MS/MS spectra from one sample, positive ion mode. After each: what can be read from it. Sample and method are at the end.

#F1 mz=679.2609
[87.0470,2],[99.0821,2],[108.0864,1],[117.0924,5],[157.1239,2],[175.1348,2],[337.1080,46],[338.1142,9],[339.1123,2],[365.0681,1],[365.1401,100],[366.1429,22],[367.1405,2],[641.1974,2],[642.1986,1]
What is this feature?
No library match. Tentative formulas, best first: C39H39N2O9+ (75% of fragment height). Observed at 9.0 min.

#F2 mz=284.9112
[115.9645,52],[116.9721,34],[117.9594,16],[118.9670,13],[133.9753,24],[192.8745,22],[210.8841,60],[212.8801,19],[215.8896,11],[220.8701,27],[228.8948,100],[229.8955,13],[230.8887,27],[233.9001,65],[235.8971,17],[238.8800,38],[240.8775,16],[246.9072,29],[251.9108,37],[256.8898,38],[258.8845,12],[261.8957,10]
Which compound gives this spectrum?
Reads as inorganic or metal-containing ion. Estimated probability 0.80. Observed at 11.2 min.

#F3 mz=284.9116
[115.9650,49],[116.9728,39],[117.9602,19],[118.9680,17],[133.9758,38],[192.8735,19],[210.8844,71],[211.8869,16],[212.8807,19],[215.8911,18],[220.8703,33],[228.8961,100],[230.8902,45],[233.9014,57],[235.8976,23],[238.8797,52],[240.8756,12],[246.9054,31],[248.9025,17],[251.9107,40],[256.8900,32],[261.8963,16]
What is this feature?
Reads as inorganic or metal-containing ion. Estimated probability 0.80. Observed at 10.2 min.

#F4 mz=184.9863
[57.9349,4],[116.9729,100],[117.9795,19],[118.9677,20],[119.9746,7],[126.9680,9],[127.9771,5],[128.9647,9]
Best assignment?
Reads as inorganic or metal-containing ion. Estimated probability 0.80. Observed at 10.2 min.

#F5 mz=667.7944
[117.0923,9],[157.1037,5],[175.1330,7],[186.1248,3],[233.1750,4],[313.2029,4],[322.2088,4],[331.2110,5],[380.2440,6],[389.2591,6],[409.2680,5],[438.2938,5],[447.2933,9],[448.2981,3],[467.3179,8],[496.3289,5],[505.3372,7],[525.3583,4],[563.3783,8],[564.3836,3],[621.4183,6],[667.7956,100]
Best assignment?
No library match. Formula: undetermined. Observed at 11.2 min.

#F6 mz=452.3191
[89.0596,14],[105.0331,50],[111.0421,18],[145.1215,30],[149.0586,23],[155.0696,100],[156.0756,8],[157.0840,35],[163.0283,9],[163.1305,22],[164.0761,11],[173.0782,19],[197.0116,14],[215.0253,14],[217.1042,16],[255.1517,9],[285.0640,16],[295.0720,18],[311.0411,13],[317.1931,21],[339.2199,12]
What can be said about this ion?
The ion is C22H46NO8+. This scan alone may not settle the call. Observed at 6.7 min.

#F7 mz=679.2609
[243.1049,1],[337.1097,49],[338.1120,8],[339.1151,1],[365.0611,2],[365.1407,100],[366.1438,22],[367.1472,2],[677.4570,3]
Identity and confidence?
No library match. Tentative formulas, best first: C27H43N4O16+ (94% of fragment height). Observed at 8.7 min.

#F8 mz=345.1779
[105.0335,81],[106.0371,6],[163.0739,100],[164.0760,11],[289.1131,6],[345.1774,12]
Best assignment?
C15H31NaO5P+; most likely C15H31O5P as [M+Na]+. No structure assigned. This scan alone may not settle the call. Estimated probability 0.73. Observed at 6.5 min.
Candidates for C15H31O5P [M+Na]+, with the chance of each: butyl 3-dibutoxyphosphorylpropanoate, CCCCOC(=O)CCP(=O)(OCCCC)OCCCC 0.33; butyl 2-dibutoxyphosphorylpropanoate, CCCCOC(=O)C(C)P(=O)(OCCCC)OCCCC 0.05; none of these 0.62

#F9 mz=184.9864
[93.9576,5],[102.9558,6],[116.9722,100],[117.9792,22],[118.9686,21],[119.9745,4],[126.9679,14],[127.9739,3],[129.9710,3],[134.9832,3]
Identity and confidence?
Reads as inorganic or metal-containing ion. Estimated probability 0.80. Observed at 10.8 min.

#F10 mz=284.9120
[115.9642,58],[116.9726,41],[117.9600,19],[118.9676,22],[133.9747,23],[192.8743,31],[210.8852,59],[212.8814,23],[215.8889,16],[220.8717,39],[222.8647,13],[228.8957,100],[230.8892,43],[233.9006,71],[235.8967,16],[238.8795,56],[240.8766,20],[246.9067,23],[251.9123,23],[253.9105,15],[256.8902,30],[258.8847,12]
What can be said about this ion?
Reads as inorganic or metal-containing ion. Estimated probability 0.80. Observed at 10.6 min.

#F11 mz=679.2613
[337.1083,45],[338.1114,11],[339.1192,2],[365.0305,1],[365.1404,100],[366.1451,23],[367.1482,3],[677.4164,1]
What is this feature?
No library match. Tentative formulas, best first: C27H43N4O16+ (96% of fragment height). Observed at 8.8 min.

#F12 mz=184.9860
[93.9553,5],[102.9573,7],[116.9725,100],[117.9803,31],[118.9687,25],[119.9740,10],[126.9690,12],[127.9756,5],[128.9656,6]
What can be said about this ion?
Reads as inorganic or metal-containing ion. Estimated probability 0.80. Observed at 10.4 min.

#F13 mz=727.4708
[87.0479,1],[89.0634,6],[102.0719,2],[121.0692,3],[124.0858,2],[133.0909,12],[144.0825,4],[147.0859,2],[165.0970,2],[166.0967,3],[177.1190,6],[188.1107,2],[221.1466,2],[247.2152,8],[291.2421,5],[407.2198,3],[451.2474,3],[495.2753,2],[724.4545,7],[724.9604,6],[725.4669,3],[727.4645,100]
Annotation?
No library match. Formula: undetermined. Low-mass fragments fit 166.0967 C8H12N3O+, 124.0858 C6H10N3+. Observed at 7.0 min.

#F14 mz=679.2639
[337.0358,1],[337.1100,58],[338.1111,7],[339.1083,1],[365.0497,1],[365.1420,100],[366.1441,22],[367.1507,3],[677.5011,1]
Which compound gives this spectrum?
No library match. Tentative formulas, best first: C27H43N4O16+ (96% of fragment height). Observed at 8.2 min.

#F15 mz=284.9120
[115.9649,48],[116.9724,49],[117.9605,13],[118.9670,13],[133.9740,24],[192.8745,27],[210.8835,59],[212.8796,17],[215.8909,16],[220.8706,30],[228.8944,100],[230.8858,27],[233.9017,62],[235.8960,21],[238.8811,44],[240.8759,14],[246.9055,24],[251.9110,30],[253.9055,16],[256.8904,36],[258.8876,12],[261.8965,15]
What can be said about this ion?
Reads as inorganic or metal-containing ion. Estimated probability 0.80. Observed at 10.7 min.

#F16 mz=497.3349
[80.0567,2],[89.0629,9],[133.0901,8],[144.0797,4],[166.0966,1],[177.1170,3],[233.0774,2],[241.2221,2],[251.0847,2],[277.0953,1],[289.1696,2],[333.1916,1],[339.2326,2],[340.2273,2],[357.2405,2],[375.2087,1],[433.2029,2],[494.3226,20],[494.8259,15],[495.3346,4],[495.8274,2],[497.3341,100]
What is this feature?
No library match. Formula: undetermined. Low-mass fragments fit 166.0966 C8H12N3O+, 144.0797 C10H10N+. Observed at 7.3 min.

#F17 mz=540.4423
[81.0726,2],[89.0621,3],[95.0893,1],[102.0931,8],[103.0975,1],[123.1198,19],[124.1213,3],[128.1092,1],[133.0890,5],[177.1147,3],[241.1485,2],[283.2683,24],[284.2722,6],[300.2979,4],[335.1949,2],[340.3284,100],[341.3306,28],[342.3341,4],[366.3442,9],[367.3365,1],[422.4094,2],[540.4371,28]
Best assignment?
Tentative composition C28H62NO8+. This scan alone may not settle the call. Observed at 7.8 min.

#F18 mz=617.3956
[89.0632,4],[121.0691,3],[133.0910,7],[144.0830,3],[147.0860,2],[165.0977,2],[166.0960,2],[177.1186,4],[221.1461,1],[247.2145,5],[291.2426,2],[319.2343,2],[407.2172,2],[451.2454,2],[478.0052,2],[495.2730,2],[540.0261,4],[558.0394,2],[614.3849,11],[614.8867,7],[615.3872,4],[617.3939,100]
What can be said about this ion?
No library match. Formula: undetermined. Low-mass fragments fit 166.0960 C8H12N3O+. Observed at 7.0 min.

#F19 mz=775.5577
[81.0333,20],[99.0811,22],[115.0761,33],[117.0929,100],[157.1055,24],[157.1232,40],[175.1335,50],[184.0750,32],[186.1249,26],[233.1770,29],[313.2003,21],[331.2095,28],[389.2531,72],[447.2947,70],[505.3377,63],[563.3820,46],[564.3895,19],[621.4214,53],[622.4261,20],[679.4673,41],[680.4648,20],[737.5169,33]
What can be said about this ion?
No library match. Formula: undetermined. Low-mass fragments fit 81.0333 C5H5O+. Observed at 9.7 min.

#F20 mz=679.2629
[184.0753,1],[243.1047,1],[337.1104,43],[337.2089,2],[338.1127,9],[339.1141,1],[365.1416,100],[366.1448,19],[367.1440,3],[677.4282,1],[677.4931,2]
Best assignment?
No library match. Tentative formulas, best first: C27H43N4O16+ (92% of fragment height). Observed at 8.2 min.

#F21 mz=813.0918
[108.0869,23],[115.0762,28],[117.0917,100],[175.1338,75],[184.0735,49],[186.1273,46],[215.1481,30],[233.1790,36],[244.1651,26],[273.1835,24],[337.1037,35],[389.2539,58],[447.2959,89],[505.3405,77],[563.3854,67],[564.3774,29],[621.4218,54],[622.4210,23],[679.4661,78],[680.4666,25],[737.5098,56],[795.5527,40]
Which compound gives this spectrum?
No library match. Formula: undetermined. Observed at 9.9 min.

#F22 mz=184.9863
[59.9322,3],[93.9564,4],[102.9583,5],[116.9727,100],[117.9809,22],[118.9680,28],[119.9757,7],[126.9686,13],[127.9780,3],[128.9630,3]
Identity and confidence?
Reads as inorganic or metal-containing ion. Estimated probability 0.80. Observed at 10.6 min.

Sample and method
Organism or sample type: Homo sapiens
Acquired on: maXis
Preparation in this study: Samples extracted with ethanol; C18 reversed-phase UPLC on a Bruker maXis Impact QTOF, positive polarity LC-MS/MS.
Run details: clinical group: healthy late preterm infant; method: C18 RP-UPLC maXis Impact positive mode; material: feces
